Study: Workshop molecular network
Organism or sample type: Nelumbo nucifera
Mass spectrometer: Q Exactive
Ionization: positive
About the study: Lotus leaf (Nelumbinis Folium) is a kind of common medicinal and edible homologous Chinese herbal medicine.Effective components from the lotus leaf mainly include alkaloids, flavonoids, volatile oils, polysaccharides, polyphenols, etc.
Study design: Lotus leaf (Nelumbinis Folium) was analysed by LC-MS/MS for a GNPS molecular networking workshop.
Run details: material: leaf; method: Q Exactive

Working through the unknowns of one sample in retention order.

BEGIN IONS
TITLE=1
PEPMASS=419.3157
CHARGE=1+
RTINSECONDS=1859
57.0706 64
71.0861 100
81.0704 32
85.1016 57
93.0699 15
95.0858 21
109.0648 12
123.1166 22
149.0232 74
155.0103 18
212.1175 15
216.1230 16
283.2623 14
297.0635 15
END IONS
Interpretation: Likely formula C26H42O4 ([M+H]+, ion C26H43O4+).
Peak formulas, by exact mass: 57.0706: C4H9+; 71.0861: C5H11+; 81.0704: C6H9+; 85.1016: C6H13+; 93.0699: C7H9+; 95.0858: C7H11+; 109.0648: C7H9O+; 123.1166: C9H15+; 149.0232: C8H5O3+

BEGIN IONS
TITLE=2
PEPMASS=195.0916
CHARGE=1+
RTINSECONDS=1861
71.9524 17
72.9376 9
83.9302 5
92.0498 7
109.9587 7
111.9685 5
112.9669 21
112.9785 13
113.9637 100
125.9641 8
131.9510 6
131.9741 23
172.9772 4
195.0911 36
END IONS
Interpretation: Likely inorganic or metal-containing ion.

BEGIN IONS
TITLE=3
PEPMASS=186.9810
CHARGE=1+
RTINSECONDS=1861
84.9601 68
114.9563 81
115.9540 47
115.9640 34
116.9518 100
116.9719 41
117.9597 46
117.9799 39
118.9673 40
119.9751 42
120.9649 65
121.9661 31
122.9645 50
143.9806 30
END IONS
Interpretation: Likely inorganic or metal-containing ion.

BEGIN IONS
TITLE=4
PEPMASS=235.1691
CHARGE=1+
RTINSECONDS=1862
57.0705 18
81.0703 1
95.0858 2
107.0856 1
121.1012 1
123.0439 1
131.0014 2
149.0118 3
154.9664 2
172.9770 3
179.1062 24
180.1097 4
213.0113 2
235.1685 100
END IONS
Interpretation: Tentatively 3,5-Ditert-butyl-4-hydroxybenzaldehyde, CC(C)(C)c1cc(C=O)cc(C(C)(C)C)c1O or a related isomer (C15H22O2, [M+H]+).
Peak formulas, by exact mass: 57.0705: C4H9+; 81.0703: C6H9+; 95.0858: C7H11+; 107.0856: C8H11+; 121.1012: C9H13+; 123.0439: C7H7O2+; 179.1062: C11H15O2+ (C4H8 lost); 235.1685: precursor
Structure candidates for C15H22O2 [M+H]+, most likely first: 3,5-Ditert-butyl-4-hydroxybenzaldehyde, CC(C)(C)c1cc(C=O)cc(C(C)(C)C)c1O 42%; 3,5-Di-tert-butylsalicylaldehyde, CC(C)(C)c1cc(C=O)c(O)c(C(C)(C)C)c1 6%; other 52%

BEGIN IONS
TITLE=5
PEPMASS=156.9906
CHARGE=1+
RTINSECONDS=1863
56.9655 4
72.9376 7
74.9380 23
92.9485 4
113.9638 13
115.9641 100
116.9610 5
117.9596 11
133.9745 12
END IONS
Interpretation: Likely inorganic or metal-containing ion.

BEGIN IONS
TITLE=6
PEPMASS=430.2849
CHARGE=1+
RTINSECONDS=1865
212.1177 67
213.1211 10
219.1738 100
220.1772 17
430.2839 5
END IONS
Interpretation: Tentative composition C28H36N3O+.
Peak formulas, by exact mass: 212.1177: C13H14N3+; 219.1738: C15H23O+; 430.2839: precursor
Structure candidates for C28H35N3O [M+H]+, most likely first: CC(C)(C)c1cc(CNC(=Nc2ccccc2)Nc2ccccc2)cc(C(C)(C)C)c1O (in silico) 13%; other 87%

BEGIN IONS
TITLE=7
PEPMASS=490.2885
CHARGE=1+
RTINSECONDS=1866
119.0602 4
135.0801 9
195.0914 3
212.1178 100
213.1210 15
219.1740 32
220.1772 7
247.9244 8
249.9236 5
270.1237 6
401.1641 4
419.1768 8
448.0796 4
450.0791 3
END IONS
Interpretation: By mass alone: 135.0801 C9H11O+. Ranked ion formulas (unconfirmed): C24H41N3NaO6+, score 0.13. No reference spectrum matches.

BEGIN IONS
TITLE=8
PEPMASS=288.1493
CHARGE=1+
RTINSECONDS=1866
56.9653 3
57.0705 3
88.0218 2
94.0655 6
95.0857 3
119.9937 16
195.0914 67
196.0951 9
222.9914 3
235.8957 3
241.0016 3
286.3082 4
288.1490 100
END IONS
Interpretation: Tentatively Triphenylguanidine, c1ccc(N=C(Nc2ccccc2)Nc2ccccc2)cc1 or a related isomer (C19H17N3, [M+H]+).
Peak formulas, by exact mass: 57.0705: C4H9+; 94.0655: C6H8N+; 95.0857: C7H11+; 195.0914: C13H11N2+ (C6H7N lost); 288.1490: precursor
Structure candidates for C19H17N3 [M+H]+, most likely first: Triphenylguanidine, c1ccc(N=C(Nc2ccccc2)Nc2ccccc2)cc1 12%; C.I. Basic Red 9, N=C1C=CC(=C(c2ccc(N)cc2)c2ccc(N)cc2)C=C1 6%; other 82%

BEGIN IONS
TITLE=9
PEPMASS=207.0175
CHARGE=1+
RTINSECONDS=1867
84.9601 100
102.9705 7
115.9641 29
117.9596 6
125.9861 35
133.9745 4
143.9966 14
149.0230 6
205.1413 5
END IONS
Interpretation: Likely inorganic or metal-containing ion.

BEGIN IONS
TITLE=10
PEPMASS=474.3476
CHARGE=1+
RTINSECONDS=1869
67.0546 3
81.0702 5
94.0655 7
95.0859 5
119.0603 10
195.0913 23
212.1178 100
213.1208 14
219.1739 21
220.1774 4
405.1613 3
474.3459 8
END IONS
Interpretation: By mass alone: 119.0603 C7H7N2+, 94.0655 C6H8N+, 81.0702 C6H9+. Formula: undetermined. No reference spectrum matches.

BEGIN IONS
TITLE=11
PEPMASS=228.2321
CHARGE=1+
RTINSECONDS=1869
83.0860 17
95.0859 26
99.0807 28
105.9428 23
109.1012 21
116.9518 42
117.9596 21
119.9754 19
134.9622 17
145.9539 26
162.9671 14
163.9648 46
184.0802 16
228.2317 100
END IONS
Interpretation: Tentative composition C14H30NO+. This spectrum alone may not be enough to confirm it.

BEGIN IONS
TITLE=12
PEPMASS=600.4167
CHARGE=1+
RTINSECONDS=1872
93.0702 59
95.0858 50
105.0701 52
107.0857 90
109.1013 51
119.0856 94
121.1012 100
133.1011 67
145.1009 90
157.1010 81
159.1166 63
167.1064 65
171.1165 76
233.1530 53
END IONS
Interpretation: By mass alone: 171.1165 C13H15+, 159.1166 C12H15+, 157.1010 C12H13+, 145.1009 C11H13+, 133.1011 C10H13+, 121.1012 C9H13+, 119.0856 C9H11+, 109.1013 C8H13+, 107.0857 C8H11+, 105.0701 C8H9+, 95.0858 C7H11+, 93.0702 C7H9+. Formula: undetermined. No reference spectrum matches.

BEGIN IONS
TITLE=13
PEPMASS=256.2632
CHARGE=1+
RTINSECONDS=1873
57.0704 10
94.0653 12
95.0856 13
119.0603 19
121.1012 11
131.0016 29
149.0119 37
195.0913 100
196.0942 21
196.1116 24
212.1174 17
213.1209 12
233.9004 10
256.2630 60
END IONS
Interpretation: Tentative composition C16H34NO+. Some main peaks are unassigned, so the spectrum may be mixed.

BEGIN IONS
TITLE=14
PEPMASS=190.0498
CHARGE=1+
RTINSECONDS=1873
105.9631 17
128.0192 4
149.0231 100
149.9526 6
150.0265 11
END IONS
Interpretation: Tentative composition C10H8NO3+.
Peak formulas, by exact mass: 149.0231: C8H5O3+ (C2H3N lost)

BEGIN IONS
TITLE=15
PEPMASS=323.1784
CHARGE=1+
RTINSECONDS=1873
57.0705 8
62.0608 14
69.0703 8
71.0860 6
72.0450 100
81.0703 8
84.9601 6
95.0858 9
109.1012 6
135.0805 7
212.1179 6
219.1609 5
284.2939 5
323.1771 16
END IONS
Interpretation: By mass alone: 135.0805 C9H11O+, 109.1012 C8H13+, 95.0858 C7H11+, 81.0703 C6H9+, 71.0860 C5H11+, 69.0703 C5H9+. Formula: undetermined. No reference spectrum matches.

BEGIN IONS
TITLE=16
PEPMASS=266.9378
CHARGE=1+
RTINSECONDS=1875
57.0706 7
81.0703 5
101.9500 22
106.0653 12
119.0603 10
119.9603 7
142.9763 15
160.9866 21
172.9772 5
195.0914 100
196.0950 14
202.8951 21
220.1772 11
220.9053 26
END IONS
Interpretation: Formula: undetermined. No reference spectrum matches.

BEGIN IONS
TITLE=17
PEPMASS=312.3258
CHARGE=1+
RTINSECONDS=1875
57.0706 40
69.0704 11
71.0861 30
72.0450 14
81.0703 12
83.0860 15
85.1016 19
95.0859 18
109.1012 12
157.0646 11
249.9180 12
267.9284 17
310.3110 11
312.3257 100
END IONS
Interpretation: Likely formula C20H41NO ([M+H]+, ion C20H42NO+).
Peak formulas, by exact mass: 57.0706: C4H9+; 69.0704: C5H9+; 71.0861: C5H11+; 72.0450: C3H6NO+; 81.0703: C6H9+; 83.0860: C6H11+; 85.1016: C6H13+; 95.0859: C7H11+; 109.1012: C8H13+; 312.3257: precursor

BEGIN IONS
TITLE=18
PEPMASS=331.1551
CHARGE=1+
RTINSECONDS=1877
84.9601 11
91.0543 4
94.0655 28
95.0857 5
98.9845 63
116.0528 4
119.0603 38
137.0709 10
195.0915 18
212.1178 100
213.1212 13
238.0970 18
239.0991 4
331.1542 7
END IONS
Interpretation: Tentative composition C20H19N4O+.
Peak formulas, by exact mass: 91.0543: C7H7+; 94.0655: C6H8N+; 95.0857: C7H11+; 119.0603: C7H7N2+; 137.0709: C7H9N2O+; 195.0915: C13H11N2+; 212.1178: C13H14N3+; 238.0970: C14H12N3O+ (C6H7N lost); 331.1542: precursor
Structure candidates for C20H18N4O [M+H]+, most likely first: 1-(N,N'-diphenylcarbamimidoyl)-3-phenylurea, O=C(NC(=Nc1ccccc1)Nc1ccccc1)Nc1ccccc1 34%; other 66%

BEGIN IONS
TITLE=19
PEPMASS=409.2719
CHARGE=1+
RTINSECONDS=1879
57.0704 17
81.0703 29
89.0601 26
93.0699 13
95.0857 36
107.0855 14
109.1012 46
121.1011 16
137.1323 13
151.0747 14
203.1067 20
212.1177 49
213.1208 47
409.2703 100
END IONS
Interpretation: By mass alone: 137.1323 C10H17+, 121.1011 C9H13+, 109.1012 C8H13+, 107.0855 C8H11+, 95.0857 C7H11+, 93.0699 C7H9+, 89.0601 C4H9O2+, 81.0703 C6H9+, 57.0704 C4H9+. Possible markers: 89.0601 (polyethylene glycol unit). Formula: undetermined. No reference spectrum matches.

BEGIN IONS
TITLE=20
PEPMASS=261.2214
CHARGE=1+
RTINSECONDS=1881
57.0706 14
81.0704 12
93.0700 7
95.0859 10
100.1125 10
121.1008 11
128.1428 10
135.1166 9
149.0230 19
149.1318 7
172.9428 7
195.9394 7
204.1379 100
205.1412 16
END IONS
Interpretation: By mass alone: 135.1166 C10H15+, 121.1008 C9H13+, 95.0859 C7H11+, 93.0700 C7H9+, 81.0704 C6H9+. Formula: undetermined. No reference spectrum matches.

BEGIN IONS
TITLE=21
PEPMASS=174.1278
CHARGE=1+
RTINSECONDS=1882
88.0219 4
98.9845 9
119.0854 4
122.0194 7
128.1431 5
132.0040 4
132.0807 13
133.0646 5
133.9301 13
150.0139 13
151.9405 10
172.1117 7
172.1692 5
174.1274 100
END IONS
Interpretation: Tentative composition C12H16N+. This spectrum alone may not be enough to confirm it.

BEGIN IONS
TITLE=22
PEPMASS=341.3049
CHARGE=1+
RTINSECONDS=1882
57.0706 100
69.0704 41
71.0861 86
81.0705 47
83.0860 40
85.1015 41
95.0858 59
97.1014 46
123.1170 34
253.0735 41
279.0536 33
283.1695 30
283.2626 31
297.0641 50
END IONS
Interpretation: Probably MG 18:0, C21H42O4, as [M+H-H2O]+.
Peak formulas, by exact mass: 57.0706: C4H9+; 69.0704: C5H9+; 71.0861: C5H11+; 81.0705: C6H9+; 83.0860: C6H11+; 85.1015: C6H13+; 95.0858: C7H11+; 97.1014: C7H13+; 123.1170: C9H15+; 283.2626: C18H35O2+ (C3H6O lost)

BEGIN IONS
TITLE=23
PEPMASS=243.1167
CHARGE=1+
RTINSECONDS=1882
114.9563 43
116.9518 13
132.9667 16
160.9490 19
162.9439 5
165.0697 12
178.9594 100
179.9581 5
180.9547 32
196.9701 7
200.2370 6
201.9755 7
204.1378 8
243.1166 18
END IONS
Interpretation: Ion formula C19H15+; adduct and structure open. This scan alone may not settle the call. Some main peaks are unassigned, so the spectrum may be mixed.

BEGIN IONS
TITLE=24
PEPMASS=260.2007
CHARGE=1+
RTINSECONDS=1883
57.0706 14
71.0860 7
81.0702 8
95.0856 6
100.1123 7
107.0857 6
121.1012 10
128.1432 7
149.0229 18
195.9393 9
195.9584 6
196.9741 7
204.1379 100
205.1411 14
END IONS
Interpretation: Likely formula C17H25NO ([M+H]+, ion C17H26NO+).
Peak formulas, by exact mass: 57.0706: C4H9+; 71.0860: C5H11+; 81.0702: C6H9+; 95.0856: C7H11+; 100.1123: C6H14N+; 107.0857: C8H11+; 121.1012: C9H13+; 128.1432: C8H18N+; 204.1379: C13H18NO+ (C4H8 lost)

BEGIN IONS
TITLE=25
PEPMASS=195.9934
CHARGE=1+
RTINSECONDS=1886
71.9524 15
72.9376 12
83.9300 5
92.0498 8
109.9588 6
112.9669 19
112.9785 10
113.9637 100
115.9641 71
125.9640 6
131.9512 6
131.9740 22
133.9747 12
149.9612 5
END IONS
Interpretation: Likely inorganic or metal-containing ion.

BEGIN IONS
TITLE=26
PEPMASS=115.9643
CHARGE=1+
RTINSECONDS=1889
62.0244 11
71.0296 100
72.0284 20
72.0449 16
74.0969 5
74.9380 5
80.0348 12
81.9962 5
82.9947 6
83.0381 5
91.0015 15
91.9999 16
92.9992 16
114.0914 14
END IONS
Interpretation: Formula: undetermined. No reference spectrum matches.

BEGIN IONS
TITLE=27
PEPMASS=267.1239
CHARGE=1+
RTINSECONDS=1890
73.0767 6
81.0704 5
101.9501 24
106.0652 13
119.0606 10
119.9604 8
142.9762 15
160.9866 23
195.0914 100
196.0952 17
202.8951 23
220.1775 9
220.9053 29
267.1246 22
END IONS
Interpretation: By mass alone: 119.0606 C7H7N2+, 106.0652 C7H8N+, 81.0704 C6H9+. Ranked ion formulas (unconfirmed): C15H15N4O+, score 0.18. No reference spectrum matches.

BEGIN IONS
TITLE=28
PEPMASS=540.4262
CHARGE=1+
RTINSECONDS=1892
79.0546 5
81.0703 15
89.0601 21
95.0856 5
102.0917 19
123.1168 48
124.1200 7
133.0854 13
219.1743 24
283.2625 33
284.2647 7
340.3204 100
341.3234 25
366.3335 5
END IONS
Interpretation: Likely formula C31H57NO6 ([M+H]+, ion C31H58NO6+).
Peak formulas, by exact mass: 79.0546: C6H7+; 81.0703: C6H9+; 95.0856: C7H11+; 102.0917: C5H12NO+; 123.1168: C9H15+; 219.1743: C15H23O+; 340.3204: C21H42NO2+
Structure candidates for C31H57NO6 [M+H]+, most likely first: CCCCCCCCCCCCCCCC(=O)OCCN1C(C)(C)CC(OC(=O)CCC(=O)O)CC1(C)C (in silico) 23%; other 77%

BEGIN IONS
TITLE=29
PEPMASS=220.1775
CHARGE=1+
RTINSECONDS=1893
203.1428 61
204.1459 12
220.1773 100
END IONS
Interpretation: Tentative composition C15H23O+. What was isolated is the M+1 isotope of that ion.
